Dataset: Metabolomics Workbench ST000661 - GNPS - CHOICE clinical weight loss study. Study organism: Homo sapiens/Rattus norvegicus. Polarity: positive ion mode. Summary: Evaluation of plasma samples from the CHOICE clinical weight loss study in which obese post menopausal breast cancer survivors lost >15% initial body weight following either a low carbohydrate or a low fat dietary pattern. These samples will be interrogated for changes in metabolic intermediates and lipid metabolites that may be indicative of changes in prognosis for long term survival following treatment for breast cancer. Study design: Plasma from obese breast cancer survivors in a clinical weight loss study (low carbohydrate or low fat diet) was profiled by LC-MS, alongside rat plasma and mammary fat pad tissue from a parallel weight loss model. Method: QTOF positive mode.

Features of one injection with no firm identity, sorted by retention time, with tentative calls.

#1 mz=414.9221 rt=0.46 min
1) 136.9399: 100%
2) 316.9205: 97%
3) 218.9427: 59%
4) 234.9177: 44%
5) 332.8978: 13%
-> Reads as inorganic or metal-containing ion.

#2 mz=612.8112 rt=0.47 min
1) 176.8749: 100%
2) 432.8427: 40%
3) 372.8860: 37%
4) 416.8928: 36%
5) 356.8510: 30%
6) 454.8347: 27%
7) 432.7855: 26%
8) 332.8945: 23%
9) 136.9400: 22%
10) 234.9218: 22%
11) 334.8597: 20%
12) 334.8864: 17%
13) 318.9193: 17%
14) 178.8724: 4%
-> Reads as inorganic or metal-containing ion.

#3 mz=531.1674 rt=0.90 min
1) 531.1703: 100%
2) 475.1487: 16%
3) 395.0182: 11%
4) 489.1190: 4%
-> Ion formula probably C22H38KO8P2+. This ion alone may not settle the call.

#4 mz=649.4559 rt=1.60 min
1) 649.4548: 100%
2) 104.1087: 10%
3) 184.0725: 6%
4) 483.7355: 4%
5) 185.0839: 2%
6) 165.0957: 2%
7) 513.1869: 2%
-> Ion formula probably C33H66N2O8P+.

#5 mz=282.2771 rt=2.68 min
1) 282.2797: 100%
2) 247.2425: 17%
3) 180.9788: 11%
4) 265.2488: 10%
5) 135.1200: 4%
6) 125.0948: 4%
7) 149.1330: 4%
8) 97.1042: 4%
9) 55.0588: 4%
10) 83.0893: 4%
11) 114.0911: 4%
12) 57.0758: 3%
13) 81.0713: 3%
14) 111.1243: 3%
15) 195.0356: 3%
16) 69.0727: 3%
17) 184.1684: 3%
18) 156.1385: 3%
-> Not annotated.

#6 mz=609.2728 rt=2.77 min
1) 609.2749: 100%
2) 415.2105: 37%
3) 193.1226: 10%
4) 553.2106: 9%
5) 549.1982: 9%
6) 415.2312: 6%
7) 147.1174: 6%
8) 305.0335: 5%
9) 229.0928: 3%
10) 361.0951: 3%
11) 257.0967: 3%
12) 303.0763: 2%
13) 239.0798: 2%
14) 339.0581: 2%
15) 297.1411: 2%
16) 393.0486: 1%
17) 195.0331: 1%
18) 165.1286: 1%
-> Mass differences fit C4H8 to 553.2106. By mass alone: 147.1174 C11H15+.

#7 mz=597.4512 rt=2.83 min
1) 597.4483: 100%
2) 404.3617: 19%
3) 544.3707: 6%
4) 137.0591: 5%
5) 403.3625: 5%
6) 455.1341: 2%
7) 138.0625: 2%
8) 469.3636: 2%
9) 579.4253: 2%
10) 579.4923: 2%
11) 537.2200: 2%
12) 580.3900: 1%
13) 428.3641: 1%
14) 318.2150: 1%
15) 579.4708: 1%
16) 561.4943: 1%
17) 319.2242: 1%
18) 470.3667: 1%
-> Ion formula probably C36H62NaO5+. This ion alone may not settle the call.
Peaks:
597.4483 precursor
469.3636 C29H50NaO3+
319.2242 C18H32NaO3+
137.0591 C8H9O2+

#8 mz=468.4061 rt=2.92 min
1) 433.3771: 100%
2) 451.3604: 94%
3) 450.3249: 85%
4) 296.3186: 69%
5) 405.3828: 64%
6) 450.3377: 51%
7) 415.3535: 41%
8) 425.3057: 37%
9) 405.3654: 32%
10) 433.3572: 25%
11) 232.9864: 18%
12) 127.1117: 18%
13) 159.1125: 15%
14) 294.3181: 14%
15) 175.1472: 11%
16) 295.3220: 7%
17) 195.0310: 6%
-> Ion formula probably C28H54NO4+. A better scan would help confirm this.

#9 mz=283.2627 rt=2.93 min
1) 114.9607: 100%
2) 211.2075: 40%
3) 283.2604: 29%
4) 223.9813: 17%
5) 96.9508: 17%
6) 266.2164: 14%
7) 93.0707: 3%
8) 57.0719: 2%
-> Ion formula probably C18H35O2+.

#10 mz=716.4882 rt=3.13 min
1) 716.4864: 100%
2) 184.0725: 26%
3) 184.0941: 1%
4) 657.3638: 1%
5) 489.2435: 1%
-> A weak lead: PS O-32:3, C38H70NO9P, [M+H]+.
Peaks:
716.4864 precursor
184.0725 C5H15NO4P+

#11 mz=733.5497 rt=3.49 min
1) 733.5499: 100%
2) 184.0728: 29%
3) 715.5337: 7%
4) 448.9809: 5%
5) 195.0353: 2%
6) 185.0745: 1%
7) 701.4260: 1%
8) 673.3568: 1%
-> Ion formula probably C39H78N2O8P+.
Peaks:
733.5499 precursor
184.0728 C5H15NO4P+

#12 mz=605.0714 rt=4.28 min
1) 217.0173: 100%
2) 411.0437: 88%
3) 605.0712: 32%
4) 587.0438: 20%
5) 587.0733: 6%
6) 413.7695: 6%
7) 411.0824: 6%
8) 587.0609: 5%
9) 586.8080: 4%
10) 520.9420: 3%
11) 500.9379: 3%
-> Formula candidates: C19H20F3N2O17+ (score 0.18, explains 63%).

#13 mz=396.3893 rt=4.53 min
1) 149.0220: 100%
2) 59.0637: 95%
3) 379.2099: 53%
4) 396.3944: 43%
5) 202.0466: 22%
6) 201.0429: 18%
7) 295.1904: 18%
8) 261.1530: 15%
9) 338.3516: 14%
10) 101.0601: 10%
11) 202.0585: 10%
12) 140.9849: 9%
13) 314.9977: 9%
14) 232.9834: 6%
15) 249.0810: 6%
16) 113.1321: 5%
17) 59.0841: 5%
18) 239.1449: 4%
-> By mass alone: 113.1321 C8H17+, 101.0601 C5H9O2+.

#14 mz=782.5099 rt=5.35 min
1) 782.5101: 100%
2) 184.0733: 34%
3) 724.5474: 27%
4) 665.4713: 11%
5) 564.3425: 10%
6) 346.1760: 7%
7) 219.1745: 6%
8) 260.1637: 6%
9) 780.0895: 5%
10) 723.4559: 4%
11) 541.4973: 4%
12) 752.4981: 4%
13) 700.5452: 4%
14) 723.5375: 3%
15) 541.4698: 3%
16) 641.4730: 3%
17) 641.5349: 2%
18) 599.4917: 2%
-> Ion formula probably C44H74NNaO7P+. This ion alone may not settle the call.
Peaks:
782.5101 precursor
752.4981 C43H72NNaO6P+
346.1760 C14H30NNaO5P+
219.1745 C15H23O+

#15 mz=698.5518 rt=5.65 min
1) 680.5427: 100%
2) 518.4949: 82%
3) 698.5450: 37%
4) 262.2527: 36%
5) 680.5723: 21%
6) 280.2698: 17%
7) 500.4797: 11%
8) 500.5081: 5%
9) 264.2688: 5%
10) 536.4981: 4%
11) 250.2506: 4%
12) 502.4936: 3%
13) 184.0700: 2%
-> Ion formula probably C40H76NO8+. A better scan would help confirm this.

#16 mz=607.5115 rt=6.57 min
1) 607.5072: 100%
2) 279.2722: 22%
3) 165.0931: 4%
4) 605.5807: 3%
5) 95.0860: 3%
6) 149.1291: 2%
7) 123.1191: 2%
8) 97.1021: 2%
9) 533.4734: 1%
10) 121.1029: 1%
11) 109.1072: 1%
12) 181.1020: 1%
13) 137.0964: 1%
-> By mass alone: 97.1021 C7H13+, 95.0860 C7H11+.

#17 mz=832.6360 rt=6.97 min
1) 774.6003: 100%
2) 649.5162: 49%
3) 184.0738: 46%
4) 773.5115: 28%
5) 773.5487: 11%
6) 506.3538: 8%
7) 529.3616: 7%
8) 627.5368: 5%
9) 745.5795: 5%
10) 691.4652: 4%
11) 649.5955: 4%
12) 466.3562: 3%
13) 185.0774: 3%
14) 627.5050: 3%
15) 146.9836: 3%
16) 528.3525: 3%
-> A weak lead: SM 42:4;O2, C47H89N2O6P, [M+Na]+. The selected precursor is its M+1 isotope peak.

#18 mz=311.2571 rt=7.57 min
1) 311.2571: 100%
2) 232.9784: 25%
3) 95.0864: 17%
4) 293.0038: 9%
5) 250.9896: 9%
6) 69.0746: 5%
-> Ion formula probably C19H35O3+. May be an in-source fragment.

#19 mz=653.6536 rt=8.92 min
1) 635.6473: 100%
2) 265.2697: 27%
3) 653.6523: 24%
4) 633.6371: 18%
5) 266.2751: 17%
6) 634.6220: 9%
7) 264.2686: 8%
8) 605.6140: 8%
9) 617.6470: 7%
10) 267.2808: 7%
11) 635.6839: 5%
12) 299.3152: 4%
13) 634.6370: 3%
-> Formula candidates: C41H85N2O3+ (score 0.34, explains 45%).

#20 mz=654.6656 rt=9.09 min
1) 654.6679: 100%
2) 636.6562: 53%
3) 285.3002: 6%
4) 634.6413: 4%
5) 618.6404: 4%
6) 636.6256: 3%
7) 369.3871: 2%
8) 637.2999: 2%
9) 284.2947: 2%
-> Ion formula probably C42H86NO3+. The selected precursor is its M+2 isotope peak.

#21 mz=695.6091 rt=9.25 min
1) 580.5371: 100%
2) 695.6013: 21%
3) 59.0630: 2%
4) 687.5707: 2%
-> Reads as inorganic or metal-containing ion.

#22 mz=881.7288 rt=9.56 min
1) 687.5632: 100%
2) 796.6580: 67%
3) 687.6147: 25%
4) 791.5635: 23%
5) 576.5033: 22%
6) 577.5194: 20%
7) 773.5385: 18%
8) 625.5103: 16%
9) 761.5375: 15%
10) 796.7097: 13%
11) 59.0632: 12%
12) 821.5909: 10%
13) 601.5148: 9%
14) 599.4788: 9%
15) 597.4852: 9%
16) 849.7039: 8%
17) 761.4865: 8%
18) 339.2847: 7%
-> Ion formula probably C55H97N2O6+. This ion alone may not settle the call.

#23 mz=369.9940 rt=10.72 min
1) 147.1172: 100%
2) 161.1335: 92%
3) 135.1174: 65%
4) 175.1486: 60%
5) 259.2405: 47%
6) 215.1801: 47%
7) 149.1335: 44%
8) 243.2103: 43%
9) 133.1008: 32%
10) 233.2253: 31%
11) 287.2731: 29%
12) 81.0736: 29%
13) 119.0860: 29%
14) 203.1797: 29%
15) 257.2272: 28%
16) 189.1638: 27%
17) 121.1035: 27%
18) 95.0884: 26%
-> By mass alone: 161.1335 C12H17+, 149.1335 C11H17+, 147.1172 C11H15+, 135.1174 C10H15+, 133.1008 C10H13+, 119.0860 C9H11+.

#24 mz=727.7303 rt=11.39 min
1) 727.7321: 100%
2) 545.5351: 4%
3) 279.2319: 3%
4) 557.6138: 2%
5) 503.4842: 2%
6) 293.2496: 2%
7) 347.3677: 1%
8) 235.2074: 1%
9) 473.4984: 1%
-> Ion formula probably C50H95O2+. This ion alone may not settle the call.

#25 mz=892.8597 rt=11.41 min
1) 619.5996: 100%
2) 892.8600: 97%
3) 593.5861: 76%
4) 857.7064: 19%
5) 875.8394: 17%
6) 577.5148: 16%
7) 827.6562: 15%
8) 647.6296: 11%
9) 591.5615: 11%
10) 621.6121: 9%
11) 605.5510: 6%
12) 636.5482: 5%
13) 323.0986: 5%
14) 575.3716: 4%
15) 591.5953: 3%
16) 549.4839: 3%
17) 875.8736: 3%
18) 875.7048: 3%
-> Ion formula probably C57H112NO5+. The selected precursor is its M+2 isotope peak.

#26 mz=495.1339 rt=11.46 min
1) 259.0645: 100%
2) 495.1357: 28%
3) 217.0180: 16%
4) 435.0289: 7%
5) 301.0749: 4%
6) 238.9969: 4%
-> Formula candidates: C23H27O10S+ (score 0.10, explains 87%).
